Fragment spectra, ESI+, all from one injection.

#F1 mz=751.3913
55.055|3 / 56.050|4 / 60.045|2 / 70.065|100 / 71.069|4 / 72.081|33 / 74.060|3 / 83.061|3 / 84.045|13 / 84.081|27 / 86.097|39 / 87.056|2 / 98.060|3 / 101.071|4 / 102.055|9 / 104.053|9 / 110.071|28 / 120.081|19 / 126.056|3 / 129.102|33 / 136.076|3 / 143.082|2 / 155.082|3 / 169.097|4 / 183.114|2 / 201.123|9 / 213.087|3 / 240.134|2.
Low-mass fragments fit 129.102 C6H13N2O+, 120.081 C8H10N+, 110.071 C5H8N3+, 102.055 C4H8NO2+, 86.097 C5H12N+, 84.081 C5H10N+, 84.045 C4H6NO+, 72.081 C4H10N+, 70.065 C4H8N+. tR 3.4 min.

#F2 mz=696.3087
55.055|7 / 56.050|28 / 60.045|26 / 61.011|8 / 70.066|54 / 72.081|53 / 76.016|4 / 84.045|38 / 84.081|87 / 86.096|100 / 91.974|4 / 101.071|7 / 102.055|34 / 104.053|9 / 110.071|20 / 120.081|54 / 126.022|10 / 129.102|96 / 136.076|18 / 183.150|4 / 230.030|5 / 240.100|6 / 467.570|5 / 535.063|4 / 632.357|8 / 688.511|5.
Low-mass fragments fit 129.102 C6H13N2O+, 120.081 C8H10N+, 110.071 C5H8N3+, 102.055 C4H8NO2+, 101.071 C4H9N2O+, 86.096 C5H12N+, 84.081 C5H10N+, 84.045 C4H6NO+, 72.081 C4H10N+, 70.066 C4H8N+, 60.045 C2H6NO+, 56.050 C3H6N+, 55.055 C4H7+. tR 3.7 min.

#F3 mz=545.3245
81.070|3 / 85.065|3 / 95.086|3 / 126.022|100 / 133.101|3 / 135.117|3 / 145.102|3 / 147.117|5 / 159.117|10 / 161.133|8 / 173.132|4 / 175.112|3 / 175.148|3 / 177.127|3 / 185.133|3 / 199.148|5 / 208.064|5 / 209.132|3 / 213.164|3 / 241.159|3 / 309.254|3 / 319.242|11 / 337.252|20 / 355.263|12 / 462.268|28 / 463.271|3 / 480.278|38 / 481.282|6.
Ion formula probably C27H49N2O7S+. (p = 0.55). tR 3.7 min.
Peak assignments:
m/z 126.022 C2H8NO3S+
m/z 147.117 C11H15+
m/z 159.117 C12H15+
m/z 161.133 C12H17+
m/z 173.132 C13H17+
m/z 199.148 C15H19+
m/z 208.064 C7H14NO4S+
m/z 355.263 C24H35O2+
m/z 462.268 C26H40NO4S+
m/z 480.278 C26H42NO5S+

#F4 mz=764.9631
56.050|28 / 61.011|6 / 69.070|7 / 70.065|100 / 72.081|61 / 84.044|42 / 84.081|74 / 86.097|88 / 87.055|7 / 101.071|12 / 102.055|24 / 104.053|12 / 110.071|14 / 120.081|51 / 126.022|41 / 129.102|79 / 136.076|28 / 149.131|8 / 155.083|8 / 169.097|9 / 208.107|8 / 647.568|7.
Low-mass fragments fit 136.076 C8H10NO+, 120.081 C8H10N+, 110.071 C5H8N3+, 102.055 C4H8NO2+, 101.071 C4H9N2O+, 87.055 C3H7N2O+, 86.097 C5H12N+, 84.081 C5H10N+, 84.044 C4H6NO+, 72.081 C4H10N+, 70.065 C4H8N+, 69.070 C5H9+, 56.050 C3H6N+. tR 3.7 min.

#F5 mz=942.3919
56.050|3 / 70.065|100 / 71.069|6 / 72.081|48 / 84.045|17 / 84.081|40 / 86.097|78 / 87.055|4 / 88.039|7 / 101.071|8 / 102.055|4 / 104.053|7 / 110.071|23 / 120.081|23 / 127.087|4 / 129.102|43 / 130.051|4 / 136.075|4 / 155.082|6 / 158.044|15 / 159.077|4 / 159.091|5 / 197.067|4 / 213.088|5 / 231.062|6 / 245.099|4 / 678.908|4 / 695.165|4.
Low-mass fragments fit 129.102 C6H13N2O+, 120.081 C8H10N+, 101.071 C4H9N2O+, 88.039 C3H6NO2+, 86.097 C5H12N+, 84.081 C5H10N+, 84.045 C4H6NO+, 72.081 C4H10N+, 70.065 C4H8N+. tR 3.5 min.

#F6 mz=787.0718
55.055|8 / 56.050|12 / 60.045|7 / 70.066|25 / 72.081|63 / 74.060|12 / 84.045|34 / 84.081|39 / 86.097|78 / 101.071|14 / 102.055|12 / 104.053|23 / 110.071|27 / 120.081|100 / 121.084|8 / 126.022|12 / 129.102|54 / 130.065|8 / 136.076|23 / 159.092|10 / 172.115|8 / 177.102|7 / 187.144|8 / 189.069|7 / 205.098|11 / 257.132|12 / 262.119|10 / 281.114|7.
Low-mass fragments fit 159.092 C10H11N2+, 136.076 C8H10NO+, 130.065 C9H8N+, 129.102 C6H13N2O+, 120.081 C8H10N+, 110.071 C5H8N3+, 102.055 C4H8NO2+, 101.071 C4H9N2O+, 86.097 C5H12N+, 84.081 C5H10N+, 84.045 C4H6NO+, 74.060 C3H8NO+, 72.081 C4H10N+, 70.066 C4H8N+, 60.045 C2H6NO+, 56.050 C3H6N+, 55.055 C4H7+. tR 3.9 min.

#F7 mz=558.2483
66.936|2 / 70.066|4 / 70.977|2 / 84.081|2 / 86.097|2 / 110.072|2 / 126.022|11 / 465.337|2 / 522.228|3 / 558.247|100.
Precursor loses 2 H2O to 522.228. Low-mass fragments fit 86.097 C5H12N+, 84.081 C5H10N+, 70.066 C4H8N+. tR 4.0 min.

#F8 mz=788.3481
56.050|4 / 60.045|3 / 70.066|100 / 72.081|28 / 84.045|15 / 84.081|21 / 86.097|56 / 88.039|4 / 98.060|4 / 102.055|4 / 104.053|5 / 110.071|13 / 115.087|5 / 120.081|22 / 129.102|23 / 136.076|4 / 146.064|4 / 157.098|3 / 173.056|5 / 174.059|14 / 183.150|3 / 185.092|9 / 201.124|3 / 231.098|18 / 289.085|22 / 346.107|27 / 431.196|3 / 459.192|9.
Low-mass fragments fit 120.081 C8H10N+, 110.071 C5H8N3+, 86.097 C5H12N+, 84.081 C5H10N+, 84.045 C4H6NO+, 72.081 C4H10N+, 70.066 C4H8N+. tR 3.4 min.
